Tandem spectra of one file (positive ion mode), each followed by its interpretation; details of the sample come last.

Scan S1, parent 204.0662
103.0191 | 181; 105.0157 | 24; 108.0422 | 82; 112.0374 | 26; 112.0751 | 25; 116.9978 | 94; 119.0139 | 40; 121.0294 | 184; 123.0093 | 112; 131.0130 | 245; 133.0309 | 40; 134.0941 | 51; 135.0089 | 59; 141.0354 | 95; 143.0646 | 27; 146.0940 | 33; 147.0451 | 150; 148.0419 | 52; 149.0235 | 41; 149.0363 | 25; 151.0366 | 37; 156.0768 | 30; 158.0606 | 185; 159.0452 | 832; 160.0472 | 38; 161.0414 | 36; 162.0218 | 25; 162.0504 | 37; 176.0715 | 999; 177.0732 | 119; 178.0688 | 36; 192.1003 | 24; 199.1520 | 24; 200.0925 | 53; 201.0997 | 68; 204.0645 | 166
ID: Mass differences fit CO to 176.0715, CH3NO to 159.0452, CH2O2 to 158.0606. It comes off at 16.5 min. CE 14.

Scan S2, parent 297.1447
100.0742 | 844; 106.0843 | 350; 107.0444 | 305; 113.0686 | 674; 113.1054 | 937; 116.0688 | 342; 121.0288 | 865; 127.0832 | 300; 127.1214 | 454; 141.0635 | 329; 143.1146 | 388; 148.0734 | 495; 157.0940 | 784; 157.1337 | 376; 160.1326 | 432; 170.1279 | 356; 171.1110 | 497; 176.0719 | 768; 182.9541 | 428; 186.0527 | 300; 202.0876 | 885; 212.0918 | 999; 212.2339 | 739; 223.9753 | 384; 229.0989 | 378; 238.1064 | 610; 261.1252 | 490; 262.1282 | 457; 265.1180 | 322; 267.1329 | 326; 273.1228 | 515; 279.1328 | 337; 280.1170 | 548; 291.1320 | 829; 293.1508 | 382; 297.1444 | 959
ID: Mass differences fit NH3 to 280.1170, H2O to 279.1328, CH2O to 267.1329, CH4O to 265.1180. Fragments with one fitting formula: 160.1326 C8H18NO2+, 127.1214 C7H15N2+, 116.0688 C5H10NO2+, 113.1054 C6H13N2+. It comes off at 16.5 min. CE 21.

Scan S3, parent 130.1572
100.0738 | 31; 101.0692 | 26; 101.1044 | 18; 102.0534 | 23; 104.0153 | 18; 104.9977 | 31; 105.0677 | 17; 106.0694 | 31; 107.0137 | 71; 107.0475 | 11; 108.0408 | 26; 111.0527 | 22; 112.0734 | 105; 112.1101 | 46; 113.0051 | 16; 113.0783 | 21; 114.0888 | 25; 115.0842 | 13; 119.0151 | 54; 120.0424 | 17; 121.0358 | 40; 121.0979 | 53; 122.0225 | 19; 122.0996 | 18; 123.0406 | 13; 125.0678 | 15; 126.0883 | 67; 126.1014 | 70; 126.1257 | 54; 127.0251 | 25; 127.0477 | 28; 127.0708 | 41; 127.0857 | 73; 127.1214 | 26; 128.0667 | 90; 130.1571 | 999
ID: Unassigned. It comes off at 16.6 min. CE 8.

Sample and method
Source: Homo sapiens
Instrument: Agilent 6550 QTOF
Material: follicular fluid
Method: HILIC positive mode
Sample: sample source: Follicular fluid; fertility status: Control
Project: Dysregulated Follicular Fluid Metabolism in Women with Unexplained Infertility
